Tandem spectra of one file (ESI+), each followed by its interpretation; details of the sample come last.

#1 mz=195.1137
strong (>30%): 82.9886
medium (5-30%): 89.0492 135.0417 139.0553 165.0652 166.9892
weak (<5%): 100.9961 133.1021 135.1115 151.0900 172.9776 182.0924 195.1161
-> C8H20O3P+; most likely C8H19O3P as [M+H]+. No structure assigned. This scan alone may not settle the call. Observed at 4.3 min.
Ranked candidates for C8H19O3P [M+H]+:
10% dibutyl hydrogen phosphite, CCCCOP(O)OCCCC
90% other
Peaks:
82.9886 H4O3P+
195.1161 C8H20O3P+ precursor

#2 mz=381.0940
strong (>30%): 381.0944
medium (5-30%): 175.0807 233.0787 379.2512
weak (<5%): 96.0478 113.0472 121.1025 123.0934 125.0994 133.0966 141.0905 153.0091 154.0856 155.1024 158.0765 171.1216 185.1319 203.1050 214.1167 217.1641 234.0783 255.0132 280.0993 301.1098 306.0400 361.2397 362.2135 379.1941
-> Tentative composition C19H18NaO7+. This scan alone may not settle the call. Observed at 4.4 min.

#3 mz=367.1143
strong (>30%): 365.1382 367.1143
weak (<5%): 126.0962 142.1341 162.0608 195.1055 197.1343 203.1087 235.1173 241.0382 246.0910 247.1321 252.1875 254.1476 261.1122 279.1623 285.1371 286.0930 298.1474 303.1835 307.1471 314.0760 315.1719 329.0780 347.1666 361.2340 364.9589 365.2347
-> Tentative composition C19H20NaO6+. This scan alone may not settle the call. Some main peaks are unassigned, so the spectrum may be mixed. Observed at 4.3 min.

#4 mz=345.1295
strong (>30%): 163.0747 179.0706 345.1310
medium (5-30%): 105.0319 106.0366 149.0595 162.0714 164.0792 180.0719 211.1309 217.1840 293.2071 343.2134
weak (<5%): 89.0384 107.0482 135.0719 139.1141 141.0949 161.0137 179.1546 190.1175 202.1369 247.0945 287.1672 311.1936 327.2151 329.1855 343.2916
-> Tentative composition C17H22NaO6+. This scan alone may not settle the call. Observed at 4.3 min.
Peaks:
89.0384 C7H5+
107.0482 C7H7O+
149.0595 C9H9O2+
163.0747 C10H11O2+
179.0706 C10H11O3+
345.1310 C17H22NaO6+ precursor

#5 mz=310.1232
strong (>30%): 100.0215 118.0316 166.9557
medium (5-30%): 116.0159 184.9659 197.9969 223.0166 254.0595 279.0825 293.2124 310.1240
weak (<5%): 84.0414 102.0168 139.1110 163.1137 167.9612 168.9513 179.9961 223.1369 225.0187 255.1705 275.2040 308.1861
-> C12H25NO4PS+; most likely C12H24NO4PS as [M+H]+. No structure assigned. Observed at 4.3 min.
Peaks:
100.0215 C4H6NS+
116.0159 C4H6NOS+
118.0316 C4H8NOS+
166.9557 C3H4O4PS+
197.9969 C4H9NO4PS+
254.0595 C8H17NO4PS+ loss of C4H8
279.0825 C11H20O4PS+ loss of CH5N
310.1240 C12H25NO4PS+ precursor

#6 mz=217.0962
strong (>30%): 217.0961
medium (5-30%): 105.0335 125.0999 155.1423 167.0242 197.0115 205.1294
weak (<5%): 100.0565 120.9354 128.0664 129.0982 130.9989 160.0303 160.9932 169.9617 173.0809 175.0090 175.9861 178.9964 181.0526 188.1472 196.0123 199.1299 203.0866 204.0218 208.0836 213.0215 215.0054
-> Tentative composition C12H13N2O2+. This scan alone may not settle the call. Observed at 4.3 min.

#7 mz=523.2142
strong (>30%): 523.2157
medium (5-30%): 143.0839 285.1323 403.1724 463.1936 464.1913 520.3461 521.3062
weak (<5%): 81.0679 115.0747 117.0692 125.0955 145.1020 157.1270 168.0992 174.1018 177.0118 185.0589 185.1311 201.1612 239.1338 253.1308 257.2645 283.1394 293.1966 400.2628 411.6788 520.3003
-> Tentative composition C24H36NaO11+. Observed at 4.3 min.

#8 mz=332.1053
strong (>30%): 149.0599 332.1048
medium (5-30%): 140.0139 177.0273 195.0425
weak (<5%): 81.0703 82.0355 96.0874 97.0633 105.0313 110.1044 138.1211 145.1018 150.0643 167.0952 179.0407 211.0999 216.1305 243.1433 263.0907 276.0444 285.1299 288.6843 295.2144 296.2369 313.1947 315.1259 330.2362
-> Tentative composition C18H19ClNO3+. This scan alone may not settle the call. Observed at 4.3 min.
Peaks:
81.0703 C6H9+
149.0599 C9H9O2+
195.0425 C13H7O2+
332.1048 C18H19ClNO3+ precursor

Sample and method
Source: Homo sapiens
Mass spectrometer: maXis
Material: feces
Title: Danone fermentation study
